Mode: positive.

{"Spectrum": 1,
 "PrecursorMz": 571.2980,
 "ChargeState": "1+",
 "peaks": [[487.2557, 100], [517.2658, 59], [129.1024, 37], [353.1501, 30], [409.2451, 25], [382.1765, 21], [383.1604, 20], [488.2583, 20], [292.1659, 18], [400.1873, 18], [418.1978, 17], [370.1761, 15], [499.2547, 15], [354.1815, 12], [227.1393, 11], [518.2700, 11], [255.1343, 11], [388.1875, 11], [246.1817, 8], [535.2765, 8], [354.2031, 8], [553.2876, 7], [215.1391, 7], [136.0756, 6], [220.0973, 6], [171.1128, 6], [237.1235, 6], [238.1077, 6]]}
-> Neutral losses: 3 H2O to 517.2658, C6H10O5 to 409.2451. Main product ions: 535.2765 C26H39N4O8+, 517.2658 C26H37N4O7+, 292.1659 C15H22N3O3+, 255.1343 C12H19N2O4+, 246.1817 C11H24N3O3+, 227.1393 C11H19N2O3+. Ion formula probably C26H43N4O10+. tR 0.8 min.

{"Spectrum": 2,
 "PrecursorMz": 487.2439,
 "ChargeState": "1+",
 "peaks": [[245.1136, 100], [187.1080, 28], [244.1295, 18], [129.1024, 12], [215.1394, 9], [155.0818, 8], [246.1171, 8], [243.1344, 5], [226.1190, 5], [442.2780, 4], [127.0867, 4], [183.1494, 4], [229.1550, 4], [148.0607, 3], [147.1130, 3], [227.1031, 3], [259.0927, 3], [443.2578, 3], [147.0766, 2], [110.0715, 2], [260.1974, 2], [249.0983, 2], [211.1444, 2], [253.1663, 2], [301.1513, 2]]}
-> By mass alone: 155.0818 C7H11N2O2+. tR 0.7 min.

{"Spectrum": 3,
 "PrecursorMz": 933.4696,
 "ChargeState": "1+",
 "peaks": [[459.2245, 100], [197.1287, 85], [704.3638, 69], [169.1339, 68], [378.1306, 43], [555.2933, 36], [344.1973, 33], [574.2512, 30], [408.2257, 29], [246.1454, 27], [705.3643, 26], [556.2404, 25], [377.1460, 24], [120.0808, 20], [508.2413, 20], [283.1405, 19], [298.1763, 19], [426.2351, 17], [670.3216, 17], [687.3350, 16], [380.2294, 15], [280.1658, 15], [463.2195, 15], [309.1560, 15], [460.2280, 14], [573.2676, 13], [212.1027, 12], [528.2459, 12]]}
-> By mass alone: 169.1339 C9H17N2O+, 120.0808 C8H10N+. Possible markers: 120.0808 (phenylalanine immonium). tR 3.4 min.

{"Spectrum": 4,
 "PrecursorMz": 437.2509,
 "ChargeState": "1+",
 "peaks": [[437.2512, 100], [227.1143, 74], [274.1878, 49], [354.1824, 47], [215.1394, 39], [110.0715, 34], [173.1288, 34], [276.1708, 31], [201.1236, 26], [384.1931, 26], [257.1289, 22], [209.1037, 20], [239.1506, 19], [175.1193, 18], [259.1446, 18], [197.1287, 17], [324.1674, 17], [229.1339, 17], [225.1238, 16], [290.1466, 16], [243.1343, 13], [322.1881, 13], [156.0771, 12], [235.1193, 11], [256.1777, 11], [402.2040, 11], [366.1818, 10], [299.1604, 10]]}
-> Ion formula probably C20H33N6O5+. This spectrum alone may not be enough to confirm it. tR 0.7 min.

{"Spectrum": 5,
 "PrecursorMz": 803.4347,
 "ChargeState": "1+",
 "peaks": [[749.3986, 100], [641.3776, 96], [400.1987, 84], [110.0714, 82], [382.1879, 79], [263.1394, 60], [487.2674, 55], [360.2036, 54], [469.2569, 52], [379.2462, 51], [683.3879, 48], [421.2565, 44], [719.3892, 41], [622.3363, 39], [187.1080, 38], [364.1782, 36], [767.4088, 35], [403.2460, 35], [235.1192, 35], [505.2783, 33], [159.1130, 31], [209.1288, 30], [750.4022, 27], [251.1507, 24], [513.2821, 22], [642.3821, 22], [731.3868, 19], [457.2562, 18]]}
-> By mass alone: 159.1130 C7H15N2O2+, 110.0714 C5H8N3+. Possible markers: 110.0714 (histidine immonium). tR 1.8 min.

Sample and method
Organism: Paenibacillus sp. BK673
MS platform: Q Exactive
Extract: methanol-water (1:1)
Medium: R2A
Material: culture supernatant
Strain: Paenibacillus sp. BK673
Method: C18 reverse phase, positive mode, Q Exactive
Study: Populus trees 153 microbial isolates
Keywords: Populus tree, Plant-microbiome
Accession: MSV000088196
